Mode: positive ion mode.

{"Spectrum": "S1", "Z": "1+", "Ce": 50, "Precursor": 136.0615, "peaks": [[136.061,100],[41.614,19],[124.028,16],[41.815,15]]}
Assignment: Ion formula C5H6N5+; adduct and structure open. A better scan would help confirm this. Observed at 726 s.

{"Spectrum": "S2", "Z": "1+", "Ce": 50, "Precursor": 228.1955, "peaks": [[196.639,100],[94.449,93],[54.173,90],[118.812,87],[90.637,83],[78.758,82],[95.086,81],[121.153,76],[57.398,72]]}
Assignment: Ion formula C13H26NO2+; adduct and structure open. A better scan would help confirm this. Much of the strong signal is not assigned to this ion. Observed at 726 s.

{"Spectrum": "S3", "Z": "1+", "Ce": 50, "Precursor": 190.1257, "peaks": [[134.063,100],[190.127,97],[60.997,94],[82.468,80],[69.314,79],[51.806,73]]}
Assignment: Tentative composition C9H20NOS+. A better scan would help confirm this. Observed at 727 s.

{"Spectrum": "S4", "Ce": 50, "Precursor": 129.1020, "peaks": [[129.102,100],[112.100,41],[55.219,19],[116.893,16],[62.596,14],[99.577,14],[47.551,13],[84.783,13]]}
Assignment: Ion formula C6H13N2O+; adduct and structure open. A better scan would help confirm this. Observed at 727 s.

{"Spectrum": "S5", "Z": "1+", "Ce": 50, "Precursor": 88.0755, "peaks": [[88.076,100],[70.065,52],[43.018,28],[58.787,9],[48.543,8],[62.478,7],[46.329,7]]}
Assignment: C4H10NO+; most likely C4H9NO as [M+H]+. No structure assigned. Estimated probability 0.88. Observed at 727 s.
Peak assignments: 43.018 C2H3O+ (C2H7N lost) | 70.065 C4H8N+ (H2O lost) | 88.076 precursor
Candidates for C4H9NO [M+H]+, with the chance of each: Dimethylacetamide, CC(=O)N(C)C: 0.12 | 3-aminobutan-2-one, CC(=O)C(C)N: 0.07 | pyrrolidin-3-ol, OC1CCNC1: 0.04 | 2-(1-Aziridinyl)ethanol, OCCN1CC1: 0.03 | not listed: 0.74

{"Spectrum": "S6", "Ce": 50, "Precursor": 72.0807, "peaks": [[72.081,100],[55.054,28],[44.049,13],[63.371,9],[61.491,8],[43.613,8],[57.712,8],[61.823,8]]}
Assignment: C4H10N+; most likely C4H9N as [M+H]+. No structure assigned. Estimated probability 0.88. Observed at 727 s.
Peak assignments: 44.049 C2H6N+ (C2H4 lost) | 55.054 C4H7+ (NH3 lost) | 72.081 precursor
Candidates, with the chance of each: Pyrrolidine, C1CCNC1 as [M+H]+: 0.22 | 1-aminobutan-2-ol, CCC(O)CN as [M+H-H2O]+: 0.03 | not listed: 0.75

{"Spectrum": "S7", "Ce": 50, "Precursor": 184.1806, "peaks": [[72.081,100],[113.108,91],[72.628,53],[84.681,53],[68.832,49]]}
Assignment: Ion formula C10H22N3+; adduct and structure open. Estimated probability 1.00. Observed at 727 s.
Peak assignments: 72.081 C4H10N+ | 113.108 C6H13N2+ (C4H9N lost)

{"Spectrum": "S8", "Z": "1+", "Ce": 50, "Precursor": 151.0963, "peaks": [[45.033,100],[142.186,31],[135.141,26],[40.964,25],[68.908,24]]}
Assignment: Ion formula C6H15O4+; adduct and structure open. Much of the strong signal is not assigned to this ion. Observed at 727 s.

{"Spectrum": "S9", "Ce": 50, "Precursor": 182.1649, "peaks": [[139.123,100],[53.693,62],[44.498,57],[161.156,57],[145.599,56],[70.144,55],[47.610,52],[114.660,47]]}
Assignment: Ion formula C10H20N3+; adduct and structure open. A better scan would help confirm this. Much of the strong signal is not assigned to this ion. Observed at 727 s.

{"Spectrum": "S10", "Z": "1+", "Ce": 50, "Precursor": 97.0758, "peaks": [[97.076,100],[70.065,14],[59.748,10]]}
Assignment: C5H9N2+; most likely C5H8N2 as [M+H]+. No structure assigned. A better scan would help confirm this. Estimated probability 0.73. Observed at 727 s.
Peak assignments: 70.065 C4H8N+ (HCN lost) | 97.076 precursor

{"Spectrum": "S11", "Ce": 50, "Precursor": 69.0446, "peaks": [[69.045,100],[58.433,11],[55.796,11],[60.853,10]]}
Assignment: Ion formula C3H5N2+; adduct and structure open. May be an in-source fragment. Observed at 727 s.

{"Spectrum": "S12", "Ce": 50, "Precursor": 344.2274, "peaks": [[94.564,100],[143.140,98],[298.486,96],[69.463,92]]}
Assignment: Tentative composition C14H34NO8+. A better scan would help confirm this. Much of the strong signal is not assigned to this ion. Observed at 728 s.

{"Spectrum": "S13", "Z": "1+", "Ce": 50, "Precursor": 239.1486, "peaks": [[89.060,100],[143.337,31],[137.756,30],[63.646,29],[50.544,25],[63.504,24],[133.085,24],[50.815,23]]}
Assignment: Ion formula C10H23O6+; adduct and structure open. A better scan would help confirm this. Much of the strong signal is not assigned to this ion. Observed at 728 s.

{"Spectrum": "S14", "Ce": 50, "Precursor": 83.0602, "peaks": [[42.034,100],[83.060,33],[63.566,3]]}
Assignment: Ion formula C4H7N2+; adduct and structure open. A better scan would help confirm this. Estimated probability 0.97. Observed at 728 s.
Peak assignments: 42.034 C2H4N+ (C2H3N lost) | 83.060 precursor

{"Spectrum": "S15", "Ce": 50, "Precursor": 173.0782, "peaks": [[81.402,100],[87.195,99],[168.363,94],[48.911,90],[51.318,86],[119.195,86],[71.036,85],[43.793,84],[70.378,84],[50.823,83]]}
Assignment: Ion formula C6H14NaO4+; adduct and structure open. Another ion of the same compound would help confirm this. Much of the strong signal is not assigned to this ion. The spectrum may be mixed. Observed at 728 s.

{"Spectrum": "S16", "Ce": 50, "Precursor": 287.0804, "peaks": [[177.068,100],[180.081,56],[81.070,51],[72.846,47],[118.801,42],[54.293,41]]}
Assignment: C9H21O6P2+; most likely C9H20O6P2 as [M+H]+. No structure assigned. Observed at 728 s.

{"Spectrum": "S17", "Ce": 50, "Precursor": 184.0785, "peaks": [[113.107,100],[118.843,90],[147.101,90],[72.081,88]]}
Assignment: Tentative composition C9H14NOS+. A better scan would help confirm this. Much of the strong signal is not assigned to this ion. The spectrum may be mixed. Observed at 729 s.

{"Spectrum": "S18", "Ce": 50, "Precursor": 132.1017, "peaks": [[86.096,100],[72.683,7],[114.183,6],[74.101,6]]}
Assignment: [M+H]+ of C6H13NO2; a weak lead is Leucine, CC(C)CC(N)C(=O)O or something close to it. Likely class: Carboxylic acids and derivatives. A better scan would help confirm this. Estimated probability 0.61. Observed at 729 s.
Peak assignments: 86.096 C5H12N+ (CH2O2 lost)
Candidates for C6H13NO2 [M+H]+, with the chance of each: Leucine, CC(C)CC(N)C(=O)O: 0.61 | not listed: 0.39

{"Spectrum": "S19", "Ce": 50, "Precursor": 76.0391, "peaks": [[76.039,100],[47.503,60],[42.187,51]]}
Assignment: Tentative composition C2H6NO2+. A better scan would help confirm this. Much of the strong signal is not assigned to this ion. Observed at 729 s.

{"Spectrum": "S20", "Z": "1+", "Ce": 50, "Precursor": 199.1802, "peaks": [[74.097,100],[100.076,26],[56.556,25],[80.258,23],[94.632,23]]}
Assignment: C11H23N2O+; most likely C11H22N2O as [M+H]+. No structure assigned. Likely class: Organic carbonic acids and derivatives. Estimated probability 0.89. Observed at 729 s.
Peak assignments: 74.097 C4H12N+ | 100.076 C5H10NO+ (C6H13N lost)
Candidates for C11H22N2O [M+H]+, with the chance of each: 3-cyclohexyl-1,1-diethylurea, CCN(CC)C(=O)NC1CCCCC1: 0.22 | not listed: 0.78

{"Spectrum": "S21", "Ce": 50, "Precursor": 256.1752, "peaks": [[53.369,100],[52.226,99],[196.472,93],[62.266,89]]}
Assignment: Tentative composition C10H26NO6+. Another ion of the same compound would help confirm this. Much of the strong signal is not assigned to this ion. Observed at 729 s.

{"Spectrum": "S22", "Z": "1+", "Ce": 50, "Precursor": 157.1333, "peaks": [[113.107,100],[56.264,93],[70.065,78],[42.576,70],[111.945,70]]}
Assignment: C8H17N2O+; most likely C8H16N2O as [M+H]+. No structure assigned. Much of the strong signal is not assigned to this ion. Observed at 729 s.

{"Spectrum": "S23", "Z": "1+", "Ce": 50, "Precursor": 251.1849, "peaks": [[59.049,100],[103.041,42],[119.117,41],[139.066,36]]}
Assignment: Tentative composition C12H27O5+. Much of the strong signal is not assigned to this ion. Observed at 729 s.

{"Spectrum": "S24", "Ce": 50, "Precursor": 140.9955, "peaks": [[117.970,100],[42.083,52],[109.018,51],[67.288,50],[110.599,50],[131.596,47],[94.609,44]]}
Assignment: Likely inorganic or metal-containing ion. A better scan would help confirm this. Estimated probability 0.78. Observed at 729 s.

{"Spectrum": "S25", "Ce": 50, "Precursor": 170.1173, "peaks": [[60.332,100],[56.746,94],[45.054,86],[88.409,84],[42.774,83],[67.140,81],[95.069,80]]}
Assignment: Tentative composition C9H16NO2+. A better scan would help confirm this. Much of the strong signal is not assigned to this ion. Observed at 729 s.

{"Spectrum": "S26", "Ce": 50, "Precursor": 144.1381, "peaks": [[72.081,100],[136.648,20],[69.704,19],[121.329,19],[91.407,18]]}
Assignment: Ion formula C8H18NO+; adduct and structure open. A better scan would help confirm this. Estimated probability 0.97. The spectrum may be mixed. Observed at 729 s.
Peak assignments: 72.081 C4H10N+ (C4H8O lost)

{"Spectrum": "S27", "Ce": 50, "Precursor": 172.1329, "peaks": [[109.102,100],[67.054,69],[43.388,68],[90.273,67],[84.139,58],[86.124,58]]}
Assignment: Ion formula C9H18NO2+; adduct and structure open. Much of the strong signal is not assigned to this ion. Observed at 730 s.

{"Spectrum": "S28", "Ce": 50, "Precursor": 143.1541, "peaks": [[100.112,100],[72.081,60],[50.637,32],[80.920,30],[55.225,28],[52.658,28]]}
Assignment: Ion formula C8H19N2+; adduct and structure open. Estimated probability 0.99. The spectrum may be mixed. Observed at 730 s.
Peak assignments: 72.081 C4H10N+ (C4H9N lost) | 100.112 C6H14N+ (C2H5N lost)

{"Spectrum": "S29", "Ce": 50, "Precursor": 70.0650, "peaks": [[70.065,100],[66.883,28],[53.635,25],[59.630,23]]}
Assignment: Tentative composition C4H8N+. May be an in-source fragment. Observed at 730 s.

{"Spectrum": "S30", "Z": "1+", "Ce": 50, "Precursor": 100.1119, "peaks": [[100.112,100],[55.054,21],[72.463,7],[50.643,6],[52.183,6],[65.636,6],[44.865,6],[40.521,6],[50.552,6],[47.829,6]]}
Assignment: Ion formula C6H14N+; adduct and structure open. A better scan would help confirm this. Observed at 731 s.

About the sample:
Instrument: Thermo Orbitrap Exploris 240
Run type: blank
Title: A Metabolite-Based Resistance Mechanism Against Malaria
